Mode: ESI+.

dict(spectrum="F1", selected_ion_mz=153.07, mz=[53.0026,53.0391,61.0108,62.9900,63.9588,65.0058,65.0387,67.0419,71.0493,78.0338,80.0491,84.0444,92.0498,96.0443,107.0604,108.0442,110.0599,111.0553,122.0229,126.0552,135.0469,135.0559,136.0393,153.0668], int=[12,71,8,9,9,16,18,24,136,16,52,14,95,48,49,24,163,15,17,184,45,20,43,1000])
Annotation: Small ions: 53.0391 C4H5+. RT 462 s.

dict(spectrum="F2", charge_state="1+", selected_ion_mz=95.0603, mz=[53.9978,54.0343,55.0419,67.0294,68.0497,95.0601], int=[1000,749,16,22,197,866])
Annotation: Small ions: 68.0497 C4H6N+, 54.0343 C3H4N+. RT 463 s.

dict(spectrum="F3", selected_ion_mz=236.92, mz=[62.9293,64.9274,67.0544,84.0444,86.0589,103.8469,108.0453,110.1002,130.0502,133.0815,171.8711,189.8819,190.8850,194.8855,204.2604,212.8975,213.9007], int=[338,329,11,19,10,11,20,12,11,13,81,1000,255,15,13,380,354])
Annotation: Reads as inorganic or metal-containing ion. (p = 0.80). RT 463 s.

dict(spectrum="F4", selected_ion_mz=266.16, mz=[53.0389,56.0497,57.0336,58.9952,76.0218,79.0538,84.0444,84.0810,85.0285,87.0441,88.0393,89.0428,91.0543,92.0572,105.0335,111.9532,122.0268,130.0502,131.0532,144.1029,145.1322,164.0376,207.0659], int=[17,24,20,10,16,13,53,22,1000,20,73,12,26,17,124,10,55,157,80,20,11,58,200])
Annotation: Small ions: 88.0393 C3H6NO2+. RT 463 s.

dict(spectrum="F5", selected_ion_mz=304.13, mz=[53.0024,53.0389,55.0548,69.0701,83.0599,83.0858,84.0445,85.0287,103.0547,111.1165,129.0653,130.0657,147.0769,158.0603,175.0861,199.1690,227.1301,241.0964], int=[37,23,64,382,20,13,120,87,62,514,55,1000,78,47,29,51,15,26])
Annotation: Small ions: 111.1165 C8H15+, 103.0547 C8H7+, 85.0287 C4H5O2+, 84.0445 C4H6NO+, 69.0701 C5H9+, 55.0548 C4H7+. RT 463 s.

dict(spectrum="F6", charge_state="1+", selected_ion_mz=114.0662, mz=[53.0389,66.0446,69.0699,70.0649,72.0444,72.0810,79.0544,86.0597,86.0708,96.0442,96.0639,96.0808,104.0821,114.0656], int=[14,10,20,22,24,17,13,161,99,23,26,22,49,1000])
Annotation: Small ions: 86.0708 C3H8N3+, 86.0597 C4H8NO+, 72.0444 C3H6NO+, 70.0649 C4H8N+, 69.0699 C5H9+, 53.0389 C4H5+. RT 464 s.

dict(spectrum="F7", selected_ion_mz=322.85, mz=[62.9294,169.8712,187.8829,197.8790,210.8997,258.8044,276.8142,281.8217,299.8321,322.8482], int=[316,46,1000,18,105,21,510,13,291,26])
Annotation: Reads as inorganic or metal-containing ion. (p = 0.80). RT 464 s.

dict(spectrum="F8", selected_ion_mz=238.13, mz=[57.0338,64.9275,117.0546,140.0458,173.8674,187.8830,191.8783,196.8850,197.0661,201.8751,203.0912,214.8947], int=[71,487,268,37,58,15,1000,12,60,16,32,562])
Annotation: Small ions: 117.0546 C5H9O3+, 57.0338 C3H5O+. RT 464 s.

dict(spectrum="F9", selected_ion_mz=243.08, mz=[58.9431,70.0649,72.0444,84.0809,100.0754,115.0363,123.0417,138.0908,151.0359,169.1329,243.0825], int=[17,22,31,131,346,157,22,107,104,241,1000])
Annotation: Small ions: 100.0754 C5H10NO+, 84.0809 C5H10N+, 72.0444 C3H6NO+, 70.0649 C4H8N+. RT 465 s.

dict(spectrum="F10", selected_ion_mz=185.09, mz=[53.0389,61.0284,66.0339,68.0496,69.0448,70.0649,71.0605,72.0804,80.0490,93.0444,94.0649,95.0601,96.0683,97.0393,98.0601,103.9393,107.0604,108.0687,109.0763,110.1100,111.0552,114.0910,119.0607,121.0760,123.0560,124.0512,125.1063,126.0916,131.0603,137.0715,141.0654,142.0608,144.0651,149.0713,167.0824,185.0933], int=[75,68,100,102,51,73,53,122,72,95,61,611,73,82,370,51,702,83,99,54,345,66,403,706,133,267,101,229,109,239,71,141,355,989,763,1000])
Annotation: Small ions: 144.0651 C6H10NO3+, 142.0608 C5H8N3O2+, 141.0654 C6H9N2O2+, 114.0910 C6H12NO+, 111.0552 C5H7N2O+, 97.0393 C4H5N2O+, 95.0601 C5H7N2+, 94.0649 C6H8N+, 93.0444 C5H5N2+, 80.0490 C5H6N+, 72.0804 C4H10N+, 71.0605 C3H7N2+, 70.0649 C4H8N+, 61.0284 C2H5O2+. RT 465 s.

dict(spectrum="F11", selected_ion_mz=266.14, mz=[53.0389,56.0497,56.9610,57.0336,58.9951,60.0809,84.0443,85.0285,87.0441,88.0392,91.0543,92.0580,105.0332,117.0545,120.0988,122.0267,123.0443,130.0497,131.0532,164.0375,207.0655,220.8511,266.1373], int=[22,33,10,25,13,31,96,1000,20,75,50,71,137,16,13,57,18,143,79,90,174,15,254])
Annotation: Small ions: 130.0497 C5H8NO3+, 91.0543 C7H7+, 88.0392 C3H6NO2+, 85.0285 C4H5O2+, 84.0443 C4H6NO+. RT 465 s.

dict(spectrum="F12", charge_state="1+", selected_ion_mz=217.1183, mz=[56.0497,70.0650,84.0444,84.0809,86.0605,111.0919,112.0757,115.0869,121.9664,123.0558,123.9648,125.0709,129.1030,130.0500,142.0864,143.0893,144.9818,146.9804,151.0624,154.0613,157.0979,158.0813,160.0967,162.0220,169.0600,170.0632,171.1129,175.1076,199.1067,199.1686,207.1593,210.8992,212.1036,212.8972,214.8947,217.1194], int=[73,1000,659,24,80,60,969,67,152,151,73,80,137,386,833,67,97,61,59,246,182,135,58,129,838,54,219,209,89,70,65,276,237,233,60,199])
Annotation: Small ions: 171.1129 C8H15N2O2+, 160.0967 C7H14NO3+, 158.0813 C7H12NO3+, 142.0864 C7H12NO2+, 130.0500 C5H8NO3+, 125.0709 C6H9N2O+, 115.0869 C5H11N2O+, 112.0757 C6H10NO+, 111.0919 C6H11N2+, 86.0605 C4H8NO+, 84.0444 C4H6NO+, 70.0650 C4H8N+, 56.0497 C3H6N+. RT 465 s.

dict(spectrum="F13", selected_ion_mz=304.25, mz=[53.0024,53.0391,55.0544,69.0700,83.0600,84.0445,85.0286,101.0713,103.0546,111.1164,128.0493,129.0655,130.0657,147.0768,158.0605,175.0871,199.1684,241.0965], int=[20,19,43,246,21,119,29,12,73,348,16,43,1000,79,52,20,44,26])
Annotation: Small ions: 111.1164 C8H15+, 103.0546 C8H7+, 84.0445 C4H6NO+, 69.0700 C5H9+. RT 465 s.

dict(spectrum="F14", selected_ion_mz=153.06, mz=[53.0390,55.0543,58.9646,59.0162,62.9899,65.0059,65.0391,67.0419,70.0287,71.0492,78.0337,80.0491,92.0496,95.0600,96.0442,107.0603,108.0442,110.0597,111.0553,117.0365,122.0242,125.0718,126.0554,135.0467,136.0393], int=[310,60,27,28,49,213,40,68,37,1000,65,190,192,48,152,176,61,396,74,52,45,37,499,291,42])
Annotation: Small ions: 92.0496 C6H6N+, 80.0491 C5H6N+, 78.0337 C5H4N+. RT 466 s.

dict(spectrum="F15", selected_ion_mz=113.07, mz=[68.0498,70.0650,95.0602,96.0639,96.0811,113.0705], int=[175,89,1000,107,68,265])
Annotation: Small ions: 95.0602 C5H7N2+, 70.0650 C4H8N+, 68.0498 C4H6N+. RT 466 s.

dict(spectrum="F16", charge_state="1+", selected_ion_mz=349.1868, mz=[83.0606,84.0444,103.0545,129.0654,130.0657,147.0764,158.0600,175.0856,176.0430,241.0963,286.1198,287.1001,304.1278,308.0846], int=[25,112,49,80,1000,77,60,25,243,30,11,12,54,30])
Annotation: Small ions: 147.0764 C5H11N2O3+, 129.0654 C5H9N2O2+, 84.0444 C4H6NO+. RT 466 s.

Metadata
Sample origin: Homo sapiens
Mass spectrometer: Q Exactive
Sample metadata: extract: chloroform/methanol/water (1:3:1); clinical group: resistant hypertension patients; method: pHILIC, Q Exactive, positive mode MS/MS; material: urine; smoking: NonSmoker
Project: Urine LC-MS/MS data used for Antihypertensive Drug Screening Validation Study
